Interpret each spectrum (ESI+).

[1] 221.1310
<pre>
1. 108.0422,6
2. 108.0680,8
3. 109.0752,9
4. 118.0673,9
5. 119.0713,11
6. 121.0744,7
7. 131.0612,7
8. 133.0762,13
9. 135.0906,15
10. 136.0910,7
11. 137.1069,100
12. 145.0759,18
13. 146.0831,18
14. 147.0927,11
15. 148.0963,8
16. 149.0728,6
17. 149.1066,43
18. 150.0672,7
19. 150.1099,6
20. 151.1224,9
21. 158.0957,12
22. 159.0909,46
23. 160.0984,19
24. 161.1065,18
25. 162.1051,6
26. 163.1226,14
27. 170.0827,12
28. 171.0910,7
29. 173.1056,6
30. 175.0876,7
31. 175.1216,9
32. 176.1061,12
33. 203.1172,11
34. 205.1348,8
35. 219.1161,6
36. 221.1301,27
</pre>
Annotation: Not annotated. Retention time: 0.7 min.

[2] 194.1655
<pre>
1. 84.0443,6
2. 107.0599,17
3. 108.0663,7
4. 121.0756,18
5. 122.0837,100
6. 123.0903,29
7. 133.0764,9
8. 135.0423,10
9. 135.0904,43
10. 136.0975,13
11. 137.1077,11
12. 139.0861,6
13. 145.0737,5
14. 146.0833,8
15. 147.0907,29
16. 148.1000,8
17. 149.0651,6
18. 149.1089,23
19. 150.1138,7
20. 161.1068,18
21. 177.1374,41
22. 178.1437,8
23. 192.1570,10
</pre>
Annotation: Best ion formula, uncertain: C11H20N3+. The call may need more than this one scan. Retention time: 2.2 min.

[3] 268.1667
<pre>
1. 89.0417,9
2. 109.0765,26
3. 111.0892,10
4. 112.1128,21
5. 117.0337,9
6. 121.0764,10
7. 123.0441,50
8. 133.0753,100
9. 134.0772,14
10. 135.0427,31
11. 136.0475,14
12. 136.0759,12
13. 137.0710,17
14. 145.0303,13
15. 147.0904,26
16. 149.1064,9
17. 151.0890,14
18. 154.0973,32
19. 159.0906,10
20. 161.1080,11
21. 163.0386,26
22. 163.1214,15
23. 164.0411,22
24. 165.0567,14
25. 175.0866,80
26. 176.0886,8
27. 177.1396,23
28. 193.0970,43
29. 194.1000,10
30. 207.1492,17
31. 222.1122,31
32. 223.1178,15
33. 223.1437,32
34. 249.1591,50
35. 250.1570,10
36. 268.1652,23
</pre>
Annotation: Low-mass fragments fit 161.1080 C10H13N2+, 154.0973 C7H12N3O+, 137.0710 C7H9N2O+, 136.0759 C8H10NO+, 123.0441 C7H7O2+, 121.0764 C7H9N2+, 112.1128 C7H14N+, 109.0765 C6H9N2+. Retention time: 2.3 min.

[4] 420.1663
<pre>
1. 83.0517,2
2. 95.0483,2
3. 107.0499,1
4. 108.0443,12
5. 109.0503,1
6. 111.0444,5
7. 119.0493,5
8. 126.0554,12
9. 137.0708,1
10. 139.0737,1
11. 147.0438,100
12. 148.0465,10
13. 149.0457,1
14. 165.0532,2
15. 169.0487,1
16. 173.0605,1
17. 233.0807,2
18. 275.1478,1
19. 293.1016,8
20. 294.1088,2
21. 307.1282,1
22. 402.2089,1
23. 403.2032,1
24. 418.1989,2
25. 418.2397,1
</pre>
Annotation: Best ion formula, uncertain: C21H26NO8+. Confidence 0.78. Retention time: 3.4 min.
Fragment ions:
  108.0443 = C6H6NO+
  111.0444 = C6H7O2+
  119.0493 = C8H7O+
  126.0554 = C6H8NO2+
  147.0438 = C9H7O2+
  293.1016 = C15H17O6+

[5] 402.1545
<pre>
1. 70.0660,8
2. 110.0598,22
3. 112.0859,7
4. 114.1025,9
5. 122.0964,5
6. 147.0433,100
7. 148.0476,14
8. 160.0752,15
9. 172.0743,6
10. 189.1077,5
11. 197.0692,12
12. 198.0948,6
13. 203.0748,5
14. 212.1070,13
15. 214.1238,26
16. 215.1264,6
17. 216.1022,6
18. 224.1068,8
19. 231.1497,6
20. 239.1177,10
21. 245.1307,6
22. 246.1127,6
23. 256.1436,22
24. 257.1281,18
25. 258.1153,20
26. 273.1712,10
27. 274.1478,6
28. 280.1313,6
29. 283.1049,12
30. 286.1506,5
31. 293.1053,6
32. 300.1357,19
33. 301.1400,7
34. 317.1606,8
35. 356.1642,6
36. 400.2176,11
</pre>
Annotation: Low-mass fragments fit 114.1025 C5H12N3+, 110.0598 C6H8NO+. Retention time: 3.5 min.

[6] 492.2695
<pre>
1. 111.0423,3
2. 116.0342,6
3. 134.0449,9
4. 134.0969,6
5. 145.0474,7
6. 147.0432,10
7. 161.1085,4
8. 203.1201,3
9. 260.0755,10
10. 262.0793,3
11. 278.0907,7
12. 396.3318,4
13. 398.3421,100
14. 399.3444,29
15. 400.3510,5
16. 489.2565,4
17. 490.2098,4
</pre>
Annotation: Low-mass fragments fit 134.0969 C9H12N+, 116.0342 C4H6NO3+. Retention time: 3.9 min.

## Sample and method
Organism: Solanum tuberosum
Mass spectrometer: maXis
Preparation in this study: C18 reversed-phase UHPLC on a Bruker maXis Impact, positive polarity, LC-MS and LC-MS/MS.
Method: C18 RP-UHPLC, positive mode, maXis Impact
Project: Food potato 2018
